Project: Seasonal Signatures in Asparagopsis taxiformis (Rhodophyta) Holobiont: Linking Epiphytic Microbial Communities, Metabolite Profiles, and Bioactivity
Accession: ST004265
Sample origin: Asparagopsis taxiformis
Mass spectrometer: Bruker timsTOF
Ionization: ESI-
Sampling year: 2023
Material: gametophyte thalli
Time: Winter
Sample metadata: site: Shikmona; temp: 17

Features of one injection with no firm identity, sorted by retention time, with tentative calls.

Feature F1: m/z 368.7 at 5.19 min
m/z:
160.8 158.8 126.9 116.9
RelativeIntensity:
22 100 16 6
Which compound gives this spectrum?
Reads as inorganic or metal-containing ion. A better scan would help confirm this.

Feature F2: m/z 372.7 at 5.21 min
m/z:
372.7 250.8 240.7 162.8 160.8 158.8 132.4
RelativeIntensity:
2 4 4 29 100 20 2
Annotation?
Reads as inorganic or metal-containing ion. A better scan would help confirm this.

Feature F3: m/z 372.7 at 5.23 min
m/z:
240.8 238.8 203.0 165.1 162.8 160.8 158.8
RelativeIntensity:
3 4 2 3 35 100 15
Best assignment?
Reads as inorganic or metal-containing ion. A better scan would help confirm this.

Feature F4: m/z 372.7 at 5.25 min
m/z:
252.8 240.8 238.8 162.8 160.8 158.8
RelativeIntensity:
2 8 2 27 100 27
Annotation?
Reads as inorganic or metal-containing ion. A better scan would help confirm this.

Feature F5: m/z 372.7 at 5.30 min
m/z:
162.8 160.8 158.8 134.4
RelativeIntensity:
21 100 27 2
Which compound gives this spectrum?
Reads as inorganic or metal-containing ion. A better scan would help confirm this.

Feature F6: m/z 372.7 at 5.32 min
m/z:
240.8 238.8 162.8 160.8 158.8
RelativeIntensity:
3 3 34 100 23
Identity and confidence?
Reads as inorganic or metal-containing ion. A better scan would help confirm this.

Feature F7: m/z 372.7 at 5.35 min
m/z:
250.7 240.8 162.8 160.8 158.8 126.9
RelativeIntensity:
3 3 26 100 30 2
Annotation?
Reads as inorganic or metal-containing ion. A better scan would help confirm this.

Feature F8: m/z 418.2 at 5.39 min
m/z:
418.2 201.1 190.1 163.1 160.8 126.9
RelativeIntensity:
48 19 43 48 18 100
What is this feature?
Composition C22H24N7O2-; not identified further. A better scan would help confirm this. The spectrum may be mixed.

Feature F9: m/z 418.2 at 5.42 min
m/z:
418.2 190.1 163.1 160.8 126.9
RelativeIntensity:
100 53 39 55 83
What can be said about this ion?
Composition C22H24N7O2-; not identified further. A better scan would help confirm this. The spectrum may be mixed.

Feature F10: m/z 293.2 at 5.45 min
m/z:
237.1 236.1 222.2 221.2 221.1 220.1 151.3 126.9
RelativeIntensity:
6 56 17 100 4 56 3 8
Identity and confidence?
Composition C17H25O4-; not identified further. A better scan would help confirm this.

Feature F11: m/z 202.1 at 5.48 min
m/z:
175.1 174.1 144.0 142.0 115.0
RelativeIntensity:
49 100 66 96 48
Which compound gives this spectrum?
Composition C11H8NO3-; not identified further. A better scan would help confirm this.

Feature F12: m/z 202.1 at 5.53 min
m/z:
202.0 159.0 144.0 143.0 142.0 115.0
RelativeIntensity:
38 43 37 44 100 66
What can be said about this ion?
Composition C11H8NO3-; not identified further. A better scan would help confirm this.

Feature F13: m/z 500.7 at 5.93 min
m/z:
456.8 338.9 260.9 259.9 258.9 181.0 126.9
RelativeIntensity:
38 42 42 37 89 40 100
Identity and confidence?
Reads as inorganic or metal-containing ion. A better scan would help confirm this.

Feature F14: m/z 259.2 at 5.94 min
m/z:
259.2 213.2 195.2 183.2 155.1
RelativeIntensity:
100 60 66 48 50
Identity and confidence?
Composition C14H27O4-; not identified further. A better scan would help confirm this.

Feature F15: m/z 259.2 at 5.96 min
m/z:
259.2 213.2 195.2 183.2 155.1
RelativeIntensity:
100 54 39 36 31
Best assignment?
Composition C14H27O4-; not identified further. A better scan would help confirm this.

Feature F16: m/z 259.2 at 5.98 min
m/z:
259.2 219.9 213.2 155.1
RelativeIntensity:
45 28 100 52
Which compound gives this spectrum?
Composition C14H27O4-; not identified further. A better scan would help confirm this.
